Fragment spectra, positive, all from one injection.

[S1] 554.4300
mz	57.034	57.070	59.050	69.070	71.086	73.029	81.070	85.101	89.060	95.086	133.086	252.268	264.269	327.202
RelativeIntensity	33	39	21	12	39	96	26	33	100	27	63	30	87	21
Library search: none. No formula scored well. By mass alone: 95.086 C7H11+, 89.060 C4H9O2+, 85.101 C6H13+, 81.070 C6H9+, 73.029 C3H5O2+, 71.086 C5H11+, 69.070 C5H9+, 59.050 C3H7O+, 57.070 C4H9+, 57.034 C3H5O+. Commonly read as 89.060 (polyethylene glycol unit), though other structures fit. Eluted at 7.2 min.

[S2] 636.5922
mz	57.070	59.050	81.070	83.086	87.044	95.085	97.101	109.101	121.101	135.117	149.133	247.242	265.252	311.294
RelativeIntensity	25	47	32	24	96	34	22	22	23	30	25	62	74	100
Ion formula probably C40H78NO4+. Estimated probability 0.50. Eluted at 7.3 min.
Assigned peaks: 57.070 = C4H9+; 59.050 = C3H7O+; 81.070 = C6H9+; 83.086 = C6H11+; 87.044 = C4H7O2+; 95.085 = C7H11+; 97.101 = C7H13+; 109.101 = C8H13+; 135.117 = C10H15+; 149.133 = C11H17+; 247.242 = C18H31+; 265.252 = C18H33O+; 311.294 = C20H39O2+

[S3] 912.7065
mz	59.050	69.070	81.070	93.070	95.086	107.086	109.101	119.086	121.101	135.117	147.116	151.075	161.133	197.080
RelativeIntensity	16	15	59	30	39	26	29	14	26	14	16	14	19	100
Ion C59H94NO6+, likely [M+NH4]+ of C59H90O6; structure open. Estimated probability 0.77. Eluted at 7.3 min.
Assigned peaks: 59.050 = C3H7O+; 69.070 = C5H9+; 81.070 = C6H9+; 93.070 = C7H9+; 95.086 = C7H11+; 107.086 = C8H11+; 109.101 = C8H13+; 119.086 = C9H11+; 135.117 = C10H15+; 147.116 = C11H15+; 151.075 = C9H11O2+; 161.133 = C12H17+; 197.080 = C10H13O4+

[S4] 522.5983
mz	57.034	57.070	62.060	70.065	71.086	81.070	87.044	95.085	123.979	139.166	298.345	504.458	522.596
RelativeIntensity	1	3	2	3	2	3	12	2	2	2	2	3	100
Ion formula probably C36H76N+. A better scan would help confirm this. Eluted at 7.3 min.

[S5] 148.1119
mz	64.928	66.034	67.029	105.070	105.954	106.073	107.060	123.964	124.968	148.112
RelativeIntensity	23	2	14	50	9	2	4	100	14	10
The ion is C10H14N+. A better scan would help confirm this. Much of the strong signal is not assigned to this ion. Eluted at 7.3 min.

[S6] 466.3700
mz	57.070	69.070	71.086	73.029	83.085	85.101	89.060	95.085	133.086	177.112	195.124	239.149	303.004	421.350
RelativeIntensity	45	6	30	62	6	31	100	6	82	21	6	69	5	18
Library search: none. No formula scored well. Precursor loses CH3NO to 421.350. By mass alone: 95.085 C7H11+, 89.060 C4H9O2+, 85.101 C6H13+, 83.085 C6H11+, 73.029 C3H5O2+, 71.086 C5H11+, 69.070 C5H9+, 57.070 C4H9+. Commonly read as 89.060 (polyethylene glycol unit), though other structures fit. Eluted at 7.3 min.

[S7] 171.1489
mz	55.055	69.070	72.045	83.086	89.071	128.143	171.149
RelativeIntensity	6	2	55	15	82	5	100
Ion C9H19N2O+, likely [M+H]+ of C9H18N2O; structure open. Estimated probability 0.90. Eluted at 7.3 min.
Structure candidates for C9H18N2O [M+H]+, most likely first: 3-Cyclohexyl-1,1-dimethylurea, CN(C)C(=O)NC1CCCCC1 (28%); something else (72%)
Assigned peaks: 55.055 = C4H7+; 72.045 = C3H6NO+; 83.086 = C6H11+; 89.071 = C3H9N2O+; 128.143 = C8H18N+; 171.149 = C9H19N2O+ precursor

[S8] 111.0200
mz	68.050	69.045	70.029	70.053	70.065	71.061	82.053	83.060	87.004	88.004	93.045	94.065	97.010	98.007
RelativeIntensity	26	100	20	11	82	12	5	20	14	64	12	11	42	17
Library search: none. No formula scored well. Eluted at 7.3 min.

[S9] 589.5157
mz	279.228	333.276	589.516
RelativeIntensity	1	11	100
[M+Na]+ of C36H70O4; a weak lead is 12-hexadecanoyloxyicosanoic acid, CCCCCCCCCCCCCCCC(=O)OC(CCCCCCCC)CCCCCCCCCCC(=O)O or something close to it. A better scan would help confirm this. Estimated probability 0.50. Eluted at 7.4 min.
Structure candidates for C36H70O4 [M+Na]+, most likely first: 12-hexadecanoyloxyicosanoic acid, CCCCCCCCCCCCCCCC(=O)OC(CCCCCCCC)CCCCCCCCCCC(=O)O (8%); 9-hexadecanoyloxyicosanoic acid, CCCCCCCCCCCCCCCC(=O)OC(CCCCCCCCCCC)CCCCCCCC(=O)O (7%); CCCCCCCCCCCCCCCC(=O)OC(O)(O)C=C(C)CCCC(C)CCCC(C)CCCC(C)C (4%); 3-hexadecanoyloxybutyl hexadecanoate, CCCCCCCCCCCCCCCC(=O)OCCC(C)OC(=O)CCCCCCCCCCCCCCC (4%); 5-hexadecanoyloxyicosanoic acid, CCCCCCCCCCCCCCCC(=O)OC(CCCCCCCCCCCCCCC)CCCC(=O)O (4%); something else (73%)
Assigned peaks: 279.228 = C16H32NaO2+; 333.276 = C20H38NaO2+; 589.516 = C36H70NaO4+ precursor

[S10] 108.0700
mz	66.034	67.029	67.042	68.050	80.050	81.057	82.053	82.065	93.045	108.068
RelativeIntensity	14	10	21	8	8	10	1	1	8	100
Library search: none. No formula scored well. By mass alone: 93.045 C5H5N2+, 80.050 C5H6N+, 68.050 C4H6N+, 67.029 C3H3N2+, 66.034 C4H4N+. Eluted at 7.4 min.

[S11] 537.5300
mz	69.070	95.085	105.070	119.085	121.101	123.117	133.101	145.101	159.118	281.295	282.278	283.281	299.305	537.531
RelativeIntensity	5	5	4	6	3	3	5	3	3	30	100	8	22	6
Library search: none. No formula scored well. By mass alone: 119.085 C9H11+, 95.085 C7H11+. Eluted at 7.4 min.

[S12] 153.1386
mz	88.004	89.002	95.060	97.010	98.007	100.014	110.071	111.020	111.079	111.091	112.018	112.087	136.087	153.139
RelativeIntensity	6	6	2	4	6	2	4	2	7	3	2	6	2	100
The ion is C9H17N2+. A better scan would help confirm this. Eluted at 7.4 min.

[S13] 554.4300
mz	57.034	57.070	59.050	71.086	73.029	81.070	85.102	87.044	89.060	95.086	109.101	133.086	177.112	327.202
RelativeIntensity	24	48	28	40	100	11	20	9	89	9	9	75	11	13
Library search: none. No formula scored well. By mass alone: 109.101 C8H13+, 95.086 C7H11+, 89.060 C4H9O2+, 87.044 C4H7O2+, 85.102 C6H13+, 81.070 C6H9+, 73.029 C3H5O2+, 71.086 C5H11+, 59.050 C3H7O+, 57.070 C4H9+, 57.034 C3H5O+. Commonly read as 89.060 (polyethylene glycol unit), though other structures fit. Eluted at 7.4 min.

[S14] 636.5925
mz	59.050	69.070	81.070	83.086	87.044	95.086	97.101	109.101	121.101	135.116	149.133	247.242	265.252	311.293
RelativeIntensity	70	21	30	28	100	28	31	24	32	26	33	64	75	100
Ion formula probably C40H78NO4+. Estimated probability 0.50. Eluted at 7.4 min.
Assigned peaks: 59.050 = C3H7O+; 69.070 = C5H9+; 81.070 = C6H9+; 83.086 = C6H11+; 87.044 = C4H7O2+; 95.086 = C7H11+; 97.101 = C7H13+; 109.101 = C8H13+; 135.116 = C10H15+; 149.133 = C11H17+; 247.242 = C18H31+; 265.252 = C18H33O+; 311.293 = C20H39O2+

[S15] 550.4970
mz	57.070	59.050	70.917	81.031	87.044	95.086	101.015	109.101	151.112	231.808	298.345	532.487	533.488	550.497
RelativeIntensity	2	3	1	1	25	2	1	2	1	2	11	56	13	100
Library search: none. Formula candidates: C31H69NO4P+, score 0.90. Under C31H69NO4P+: main product ions: 532.487 C31H67NO3P+, 298.345 C20H44N+, 59.050 C3H7O+. Precursor loses H2O to 532.487. Eluted at 7.5 min.

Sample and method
Source: Homo sapiens
Mass spectrometer: Q Exactive
Run details: material: anal region; clinical group: healthy; extract: ethanol-water (9:1); method: C18 positive ESI, Q Exactive
Project: Amerindians UrbanizationGradient
Tags: feces, urine, skin, urban
